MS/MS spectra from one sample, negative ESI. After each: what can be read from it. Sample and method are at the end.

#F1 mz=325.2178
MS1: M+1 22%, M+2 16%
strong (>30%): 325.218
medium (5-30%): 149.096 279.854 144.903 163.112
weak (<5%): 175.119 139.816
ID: Composition C22H29O2-; not identified further. This scan alone may not settle the call. RT = 905 s Energy setting: 25.

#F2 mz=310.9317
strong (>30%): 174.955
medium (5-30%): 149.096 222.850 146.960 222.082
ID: Reads as inorganic or metal-containing ion. Estimated probability 0.65. The spectrum may be mixed. RT = 904 s Energy setting: 25.

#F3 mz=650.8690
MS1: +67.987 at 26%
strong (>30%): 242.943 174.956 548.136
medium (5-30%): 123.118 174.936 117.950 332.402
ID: Reads as inorganic or metal-containing ion. Estimated probability 0.65. RT = 905 s Energy setting: 25.

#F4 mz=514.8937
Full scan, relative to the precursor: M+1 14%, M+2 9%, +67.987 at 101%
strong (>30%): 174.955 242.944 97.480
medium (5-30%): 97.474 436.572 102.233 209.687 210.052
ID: Reads as inorganic or metal-containing ion. This scan alone may not settle the call. Estimated probability 0.78. RT = 905 s Energy setting: 25.

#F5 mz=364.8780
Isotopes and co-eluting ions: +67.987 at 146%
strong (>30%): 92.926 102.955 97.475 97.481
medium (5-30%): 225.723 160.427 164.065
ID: Reads as inorganic or metal-containing ion. This scan alone may not settle the call. Estimated probability 0.78. RT = 905 s Energy setting: 25.

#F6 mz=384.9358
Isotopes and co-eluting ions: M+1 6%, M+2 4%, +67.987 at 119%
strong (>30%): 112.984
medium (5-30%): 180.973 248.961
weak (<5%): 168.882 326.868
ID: Likely salt cluster ion: C6O6F9Na2-. Estimated probability 0.96. RT = 906 s Energy setting: 25.

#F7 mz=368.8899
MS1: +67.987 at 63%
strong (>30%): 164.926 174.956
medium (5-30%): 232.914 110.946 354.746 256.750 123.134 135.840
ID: Reads as inorganic or metal-containing ion. Estimated probability 0.80. RT = 905 s Energy setting: 25.

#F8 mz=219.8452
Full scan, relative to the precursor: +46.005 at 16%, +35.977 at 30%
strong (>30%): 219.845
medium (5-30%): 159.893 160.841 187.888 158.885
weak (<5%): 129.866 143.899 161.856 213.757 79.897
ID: Reads as inorganic or metal-containing ion. Estimated probability 0.80. RT = 903 s Energy setting: 25.

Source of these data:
Sample origin: Homo sapiens
MS platform: Thermo Q Exactive Orbitrap
Sample metadata: blank injection
This injection: extract: methanol-chloroform lipid extraction; material: renal cancer cells; genotype: control shRNA (shNC); method: negative ion mode; medium: DMEM with 10% fetal bovine serum; strain: RCC4
Data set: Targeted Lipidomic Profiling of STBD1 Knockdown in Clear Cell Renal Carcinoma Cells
